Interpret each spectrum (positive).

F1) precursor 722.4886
[663.4510 ... 100 C42H64O4P+ loss of C2H5NO / 495.2635 ... 44 C30H40O4P+ / 664.4543 ... 44 / 607.3893 ... 26 C38H56O4P+ loss of C6H13NO / 439.2016 ... 21 C26H32O4P+ / 327.0768 ... 13 C18H16O4P+ / 551.3264 ... 11 C34H48O4P+ loss of C10H21NO / 496.2660 ... 11 / 383.1398 ... 10 C22H24O4P+ / 608.3943 ... 9 / 665.4581 ... 8 / 251.0461 ... 8 C12H12O4P+ / 685.4344 ... 6 / 440.2014 ... 5]
Annotation: Best ion formula, uncertain: C44H69NO5P+. (p = 0.58). Observed at 9.2 min.

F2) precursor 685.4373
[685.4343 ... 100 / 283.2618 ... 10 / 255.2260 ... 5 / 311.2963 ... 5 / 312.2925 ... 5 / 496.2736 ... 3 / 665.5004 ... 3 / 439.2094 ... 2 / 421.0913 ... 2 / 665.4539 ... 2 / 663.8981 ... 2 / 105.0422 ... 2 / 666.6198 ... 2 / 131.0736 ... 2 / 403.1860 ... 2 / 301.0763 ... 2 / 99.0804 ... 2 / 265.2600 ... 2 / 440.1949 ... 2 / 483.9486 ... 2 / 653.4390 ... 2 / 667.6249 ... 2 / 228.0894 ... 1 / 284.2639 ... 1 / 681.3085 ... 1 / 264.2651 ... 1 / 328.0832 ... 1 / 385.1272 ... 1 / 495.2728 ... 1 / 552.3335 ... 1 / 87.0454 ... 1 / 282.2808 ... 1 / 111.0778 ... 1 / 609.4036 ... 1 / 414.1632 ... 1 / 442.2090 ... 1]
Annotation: Best ion formula, uncertain: C42H63NaO4P+. This ion alone may not settle the call. Observed at 9.2 min.

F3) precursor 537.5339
[282.2792 ... 100 C18H36NO+ / 299.3053 ... 76 C18H39N2O+ / 537.5364 ... 57 precursor / 281.2953 ... 32 C18H37N2+ / 283.2817 ... 19 / 300.3107 ... 15]
Annotation: [M+H]+ of C34H68N2O2; a weak lead is N-[2-(hexadecanoylamino)ethyl]hexadecanamide, CCCCCCCCCCCCCCCC(=O)NCCNC(=O)CCCCCCCCCCCCCCC or something close to it. Likely class: Fatty Acyls. (p = 0.68). Observed at 9.4 min.
Ranked candidates for C34H68N2O2 [M+H]+: N-[2-(hexadecanoylamino)ethyl]hexadecanamide, CCCCCCCCCCCCCCCC(=O)NCCNC(=O)CCCCCCCCCCCCCCC, p=0.68; not listed, p=0.32

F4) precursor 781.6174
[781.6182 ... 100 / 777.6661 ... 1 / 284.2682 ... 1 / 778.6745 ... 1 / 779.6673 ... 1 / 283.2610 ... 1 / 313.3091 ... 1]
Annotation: Best ion formula, uncertain: C44H86NaO9+. A better scan would help confirm this. Observed at 9.6 min.

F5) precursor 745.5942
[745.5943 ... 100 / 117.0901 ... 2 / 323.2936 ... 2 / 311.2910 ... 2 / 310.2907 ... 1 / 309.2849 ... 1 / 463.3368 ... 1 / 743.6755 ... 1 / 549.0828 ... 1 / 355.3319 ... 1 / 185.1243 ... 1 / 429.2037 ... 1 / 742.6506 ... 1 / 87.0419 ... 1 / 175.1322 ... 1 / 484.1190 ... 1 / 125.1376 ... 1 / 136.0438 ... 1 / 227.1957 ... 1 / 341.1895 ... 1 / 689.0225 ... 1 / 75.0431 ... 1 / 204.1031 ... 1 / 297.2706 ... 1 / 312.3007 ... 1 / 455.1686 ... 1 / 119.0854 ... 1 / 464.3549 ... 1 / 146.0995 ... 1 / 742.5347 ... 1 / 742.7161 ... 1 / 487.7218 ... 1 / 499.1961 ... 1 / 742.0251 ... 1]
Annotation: Best ion formula, uncertain: C44H82NaO7+. This ion alone may not settle the call. Observed at 10.0 min.

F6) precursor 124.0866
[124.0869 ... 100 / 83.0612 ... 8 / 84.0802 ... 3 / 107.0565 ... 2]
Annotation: The ion is C6H10N3+. Observed at 10.1 min.

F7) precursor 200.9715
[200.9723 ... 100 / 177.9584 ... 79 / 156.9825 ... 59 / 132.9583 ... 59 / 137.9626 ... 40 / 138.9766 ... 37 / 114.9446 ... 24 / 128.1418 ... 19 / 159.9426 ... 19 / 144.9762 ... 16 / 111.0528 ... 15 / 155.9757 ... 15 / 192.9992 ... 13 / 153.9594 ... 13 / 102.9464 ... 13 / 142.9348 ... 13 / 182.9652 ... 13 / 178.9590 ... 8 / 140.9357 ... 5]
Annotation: Reads as inorganic or metal-containing ion. (p = 0.80). Observed at 10.1 min.

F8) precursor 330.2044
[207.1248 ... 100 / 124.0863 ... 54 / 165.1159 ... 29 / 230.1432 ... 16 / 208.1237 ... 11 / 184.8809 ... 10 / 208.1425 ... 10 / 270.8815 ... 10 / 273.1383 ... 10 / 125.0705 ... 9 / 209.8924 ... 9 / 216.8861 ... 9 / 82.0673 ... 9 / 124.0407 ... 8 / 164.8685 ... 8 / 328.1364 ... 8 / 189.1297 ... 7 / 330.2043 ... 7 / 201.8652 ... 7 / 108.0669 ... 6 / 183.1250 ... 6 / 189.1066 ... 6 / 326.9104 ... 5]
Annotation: Small ions: 125.0705 C6H9N2O+, 124.0863 C6H10N3+. Observed at 10.1 min.

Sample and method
Sample origin: Homo sapiens
Acquired on: maXis
Material: feces (swab extract)
Extract: 90% ethanol
Title: AMG 500 09202016
MassIVE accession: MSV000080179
